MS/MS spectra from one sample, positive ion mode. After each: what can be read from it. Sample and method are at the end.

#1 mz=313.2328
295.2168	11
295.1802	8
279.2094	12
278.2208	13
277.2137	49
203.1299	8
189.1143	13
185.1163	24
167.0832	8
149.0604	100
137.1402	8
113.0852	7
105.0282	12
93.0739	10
Ion formula C18H33O4+; adduct and structure open. This scan alone may not settle the call. Observed at 5.1 min.

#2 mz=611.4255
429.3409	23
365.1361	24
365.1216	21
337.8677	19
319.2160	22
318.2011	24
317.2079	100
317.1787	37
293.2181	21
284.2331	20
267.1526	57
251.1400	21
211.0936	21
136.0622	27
Ion formula C36H60NaO6+; adduct and structure open. Another ion of the same compound would help confirm this. Some main peaks are unassigned, so the spectrum may be mixed. Observed at 6.1 min.

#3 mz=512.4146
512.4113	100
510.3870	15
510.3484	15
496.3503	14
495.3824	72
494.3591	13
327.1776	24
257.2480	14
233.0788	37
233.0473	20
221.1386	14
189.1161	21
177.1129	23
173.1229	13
Best ion formula, uncertain: C26H58NO8+. Another ion of the same compound would help confirm this. Observed at 6.3 min.

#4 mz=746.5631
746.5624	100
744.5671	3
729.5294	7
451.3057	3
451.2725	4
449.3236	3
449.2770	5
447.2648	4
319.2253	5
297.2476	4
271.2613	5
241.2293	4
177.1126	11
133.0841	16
Best ion formula, uncertain: C37H80NO13+. This scan alone may not settle the call. Observed at 6.5 min.

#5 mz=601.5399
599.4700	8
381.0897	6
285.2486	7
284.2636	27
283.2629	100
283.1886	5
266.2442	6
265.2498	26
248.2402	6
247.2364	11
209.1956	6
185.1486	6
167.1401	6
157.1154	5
Best ion formula, uncertain: C36H73O6+. Observed at 6.5 min.

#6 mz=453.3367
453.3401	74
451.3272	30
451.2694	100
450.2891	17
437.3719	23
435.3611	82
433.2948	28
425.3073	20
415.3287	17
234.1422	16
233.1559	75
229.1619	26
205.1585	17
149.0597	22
Best ion formula, uncertain: C30H45O3+. Another ion of the same compound would help confirm this. Some main peaks are unassigned, so the spectrum may be mixed. Observed at 7.1 min.

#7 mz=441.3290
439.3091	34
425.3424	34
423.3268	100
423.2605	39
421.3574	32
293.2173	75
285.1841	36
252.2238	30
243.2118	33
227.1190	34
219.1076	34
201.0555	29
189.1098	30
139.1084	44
Unknown. Observed at 7.5 min.

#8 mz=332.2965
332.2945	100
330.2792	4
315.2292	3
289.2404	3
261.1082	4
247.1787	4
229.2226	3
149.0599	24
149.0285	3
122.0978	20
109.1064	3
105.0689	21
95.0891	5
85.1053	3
Peaks explained: 122.0978 C8H12N+, 105.0689 C8H9+. Best ion formula, uncertain: C22H38NO+. Observed at 7.6 min.

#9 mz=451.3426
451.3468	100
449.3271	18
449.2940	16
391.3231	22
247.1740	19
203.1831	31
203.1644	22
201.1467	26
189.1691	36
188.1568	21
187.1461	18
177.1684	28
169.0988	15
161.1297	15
Precursor loses C2H4O2 to 391.3231. Observed at 8.0 min.

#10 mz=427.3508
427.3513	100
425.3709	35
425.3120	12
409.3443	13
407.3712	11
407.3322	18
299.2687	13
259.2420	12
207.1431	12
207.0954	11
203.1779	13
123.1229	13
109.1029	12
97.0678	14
Precursor loses H2O to 409.3443. Small ions: 109.1029 C8H13+. Observed at 8.3 min.

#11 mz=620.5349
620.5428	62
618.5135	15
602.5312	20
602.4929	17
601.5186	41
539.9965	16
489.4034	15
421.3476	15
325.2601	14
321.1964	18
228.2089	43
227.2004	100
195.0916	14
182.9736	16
Best ion formula, uncertain: C39H71O5+. The selected precursor is its M+1 isotope peak. Observed at 9.5 min.

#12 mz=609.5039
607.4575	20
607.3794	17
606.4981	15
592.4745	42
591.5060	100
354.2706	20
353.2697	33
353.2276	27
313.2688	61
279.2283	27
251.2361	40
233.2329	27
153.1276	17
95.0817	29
Best ion formula, uncertain: C37H69O6+. This scan alone may not settle the call. Some main peaks are unassigned, so the spectrum may be mixed. Observed at 9.6 min.

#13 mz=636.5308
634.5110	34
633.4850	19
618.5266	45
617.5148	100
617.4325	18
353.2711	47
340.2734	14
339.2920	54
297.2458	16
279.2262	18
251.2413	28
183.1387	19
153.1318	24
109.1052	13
Best ion formula, uncertain: C39H71O6+. The selected precursor is its M+1 isotope peak. Observed at 9.6 min.

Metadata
Sample origin: Homo sapiens
Instrument: maXis
Study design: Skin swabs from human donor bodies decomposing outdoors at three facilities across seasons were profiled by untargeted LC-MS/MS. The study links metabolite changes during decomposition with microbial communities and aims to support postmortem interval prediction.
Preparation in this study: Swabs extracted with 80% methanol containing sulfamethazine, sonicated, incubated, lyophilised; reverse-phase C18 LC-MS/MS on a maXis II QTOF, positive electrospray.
Sample metadata: treatment: decomposition of donor body outdoors; clinical group: deceased; extract: 80% methanol; material: skin swab; method: reverse phase C18, positive ESI, maXis II
Study: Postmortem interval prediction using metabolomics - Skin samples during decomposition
